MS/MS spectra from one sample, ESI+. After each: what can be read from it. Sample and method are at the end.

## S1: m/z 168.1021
55.9752 27
70.0655 72 C4H8N+ (C5H6O2 lost)
72.0811 37
101.0082 37
109.0764 36
110.0602 56 C6H8NO+ (C3H6O lost)
118.0345 52
128.0191 216
134.0598 174 C8H8NO+ (CH6O lost)
152.0707 999 C8H10NO2+ (CH4 lost)
156.9745 50
157.9755 248
158.9721 220
168.1019 838 precursor
Assignment: Tentative composition C9H14NO2+. May be an in-source fragment. Confidence 0.87. tR 0.3 min.

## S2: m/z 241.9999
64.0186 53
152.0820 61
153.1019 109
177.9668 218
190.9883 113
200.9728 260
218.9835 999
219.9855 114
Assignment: Reads as inorganic or metal-containing ion. Confidence 0.80. tR 0.3 min.

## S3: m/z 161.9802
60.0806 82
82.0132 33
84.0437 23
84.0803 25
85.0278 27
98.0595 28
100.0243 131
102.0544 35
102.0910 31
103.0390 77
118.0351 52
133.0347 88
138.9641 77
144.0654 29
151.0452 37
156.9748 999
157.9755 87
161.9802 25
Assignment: No formula scored well. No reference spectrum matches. tR 0.3 min.

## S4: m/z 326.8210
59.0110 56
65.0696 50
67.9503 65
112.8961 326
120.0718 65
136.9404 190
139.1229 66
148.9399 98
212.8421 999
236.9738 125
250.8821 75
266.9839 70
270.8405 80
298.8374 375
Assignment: Reads as inorganic or metal-containing ion. Confidence 0.65. tR 0.3 min.

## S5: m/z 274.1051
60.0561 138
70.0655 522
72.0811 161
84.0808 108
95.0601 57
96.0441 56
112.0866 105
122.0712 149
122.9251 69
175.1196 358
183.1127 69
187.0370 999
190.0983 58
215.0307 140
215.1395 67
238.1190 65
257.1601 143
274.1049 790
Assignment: Precursor loses C3H9N to 215.0307. Fragments with one fitting formula: 122.0712 C6H8N3+, 112.0866 C5H10N3+, 96.0441 C5H6NO+, 95.0601 C5H7N2+, 84.0808 C5H10N+, 72.0811 C4H10N+, 70.0655 C4H8N+. Often a marker: 70.0655 (proline immonium); isomers are possible. No formula scored well. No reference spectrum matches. tR 0.3 min.

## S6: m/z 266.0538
55.0548 67 C4H7+
81.0449 67 C4H5N2+
84.0811 99 C5H10N+
86.0965 50 C5H12N+
87.0443 49 C4H7O2+
101.0597 150 C5H9O2+
114.8930 74
122.0714 999 C6H8N3+
123.0747 94
144.0480 249
150.0064 172 C4H5KN3O+
150.0556 198 C8H8NO2+
158.9961 51 C6H4KN2O+
166.0618 197 C7H8N3O2+ (C2H5KO2 lost)
194.1005 90
242.9613 120
248.1123 77
266.0536 188 precursor
Assignment: C9H13KN3O4+; most likely C9H13N3O4 as [M+K]+. No structure assigned. Confidence 0.71. tR 0.3 min.
Chance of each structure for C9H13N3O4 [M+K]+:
- Deoxycytidine, N=c1ccn(C2CC(O)C(CO)O2)c(O)n1 (27%)
- something else (73%)

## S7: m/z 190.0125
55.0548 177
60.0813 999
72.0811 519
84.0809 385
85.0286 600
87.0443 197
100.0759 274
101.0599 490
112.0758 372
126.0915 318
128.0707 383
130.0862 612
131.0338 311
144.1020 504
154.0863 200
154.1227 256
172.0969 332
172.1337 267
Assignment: Composition C5H5KN5O+; not identified further. This ion alone may not settle the call. Some main peaks are unassigned, so the spectrum may be mixed. tR 0.3 min.

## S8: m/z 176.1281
55.0548 141 C4H7+
58.0657 165 C3H8N+
60.0561 79
70.0655 155 C4H8N+
72.0811 45 C4H10N+
76.0760 170 C3H10NO+
82.0653 40 C5H8N+ (C3H10O3 lost)
83.0493 94 C5H7O+ (C3H11NO2 lost)
86.0601 65 C4H8NO+ (C4H10O2 lost)
98.0601 42 C5H8NO+ (C3H10O2 lost)
101.0598 423 C5H9O2+ (C3H9NO lost)
112.0758 85 C6H10NO+ (C2H8O2 lost)
112.1121 227 C7H14N+ (CH2O2 + H2O lost)
116.0707 91 C5H10NO2+ (C3H8O lost)
140.1070 600 C8H14NO+ (2 H2O lost)
158.0813 113
158.1177 176 C8H16NO2+ (H2O lost)
176.1283 999 precursor
Assignment: Tentatively 5-(2-hydroxypropylamino)pentanoic acid, CC(O)CNCCCCC(=O)O (C8H17NO3, [M+H]+). Confidence 0.62. tR 0.3 min.
Chance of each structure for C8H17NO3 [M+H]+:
- 5-(2-hydroxypropylamino)pentanoic acid, CC(O)CNCCCCC(=O)O (62%)
- 5-(3-hydroxypropylamino)pentanoic acid, O=C(O)CCCCNCCCO (9%)
- something else (29%)

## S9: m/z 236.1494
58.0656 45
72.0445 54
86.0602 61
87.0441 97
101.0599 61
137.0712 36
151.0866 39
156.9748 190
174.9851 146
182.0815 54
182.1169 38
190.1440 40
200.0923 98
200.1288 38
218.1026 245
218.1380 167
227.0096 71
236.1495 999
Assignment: Composition C10H22NO5+; not identified further. This scan alone may not settle the call. tR 0.3 min.

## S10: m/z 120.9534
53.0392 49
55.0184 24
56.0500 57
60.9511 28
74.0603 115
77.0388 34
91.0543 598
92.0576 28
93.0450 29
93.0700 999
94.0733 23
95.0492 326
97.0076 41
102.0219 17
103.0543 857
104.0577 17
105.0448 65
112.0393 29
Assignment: No formula scored well. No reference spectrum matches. tR 0.4 min.

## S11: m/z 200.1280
70.0655 174 C4H8N+
72.0811 80 C4H10N+
82.0655 72 C5H8N+
84.0809 95 C5H10N+
86.0965 82 C5H12N+
98.0966 208 C6H12N+
116.0702 68 C5H10NO2+ (C5H8O lost)
128.0707 159 C6H10NO2+ (C4H8O lost)
140.1069 59 C8H14NO+ (C2H4O2 lost)
142.0866 146 C7H12NO2+ (C3H6O lost)
154.0863 97 C8H12NO2+ (C2H6O lost)
154.0977 59
154.1228 140 C9H16NO+ (CH2O2 lost)
182.0449 317
182.0786 97
182.0930 59 C10H14O3+•
182.1173 102 C10H16NO2+ (H2O lost)
200.1281 999 precursor
Assignment: Composition C10H18NO3+; not identified further. Confidence 0.99. tR 0.4 min.

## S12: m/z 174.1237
57.0453 120 C2H5N2+
60.0561 90
70.0655 193 C4H8N+
71.0607 194 C3H7N2+
82.0653 53 C5H8N+ (C2H8N2O2 lost)
86.0601 84 C4H8NO+ (C3H8N2O lost)
87.0442 340 C4H7O2+ (C3H9N3 lost)
104.0706 147 C4H10NO2+ (C3H6N2 lost)
110.0963 97
114.0550 172 C5H8NO2+ (C2H8N2 lost)
116.0707 86 C5H10NO2+ (C2H6N2 lost)
128.0707 250 C6H10NO2+ (CH6N2 lost)
128.1070 399
130.0654 69
143.0821 54 C6H11N2O2+ (CH5N lost)
146.0602 113
156.1019 177
174.1240 999 precursor
Assignment: C7H16N3O2+; most likely C7H15N3O2 as [M+H]+. No structure assigned. Confidence 0.89. tR 0.4 min.
Chance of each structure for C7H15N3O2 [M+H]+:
- CN=C(NC)NCCCC(=O)O (in silico) (21%)
- something else (79%)

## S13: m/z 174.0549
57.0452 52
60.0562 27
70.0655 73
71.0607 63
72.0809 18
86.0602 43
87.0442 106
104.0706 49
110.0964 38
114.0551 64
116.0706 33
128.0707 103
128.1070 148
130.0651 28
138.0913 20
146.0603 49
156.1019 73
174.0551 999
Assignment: C10H8NO2+; most likely C10H7NO2 as [M+H]+. No structure assigned. tR 0.4 min.

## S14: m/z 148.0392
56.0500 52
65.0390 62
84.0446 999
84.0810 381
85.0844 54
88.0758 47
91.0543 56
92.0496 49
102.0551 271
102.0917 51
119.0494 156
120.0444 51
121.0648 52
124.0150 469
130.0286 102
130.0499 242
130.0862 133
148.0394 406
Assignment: Tentative composition C8H6NO2+. May be an in-source fragment. Some main peaks are unassigned, so the spectrum may be mixed. tR 0.4 min.

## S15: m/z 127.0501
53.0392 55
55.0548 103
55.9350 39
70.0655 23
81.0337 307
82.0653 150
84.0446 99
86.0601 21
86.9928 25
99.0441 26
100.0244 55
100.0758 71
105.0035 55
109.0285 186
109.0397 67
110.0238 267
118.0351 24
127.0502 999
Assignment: C5H7N2O2+; most likely C5H6N2O2 as [M+H]+. No structure assigned. tR 0.4 min.

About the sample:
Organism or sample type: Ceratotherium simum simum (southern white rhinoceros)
Acquired on: Q Exactive
Method: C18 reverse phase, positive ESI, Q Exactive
Latitude and longitude as deposited: 32.88 N, 117.23 W
Sex: female
Health: healthy
Setting: zoo
Material: feces
Extract: methanol-water (1:1)
Title: SD Zoo - Rhino fecal samples 2019
Tags: Rhino, fecal
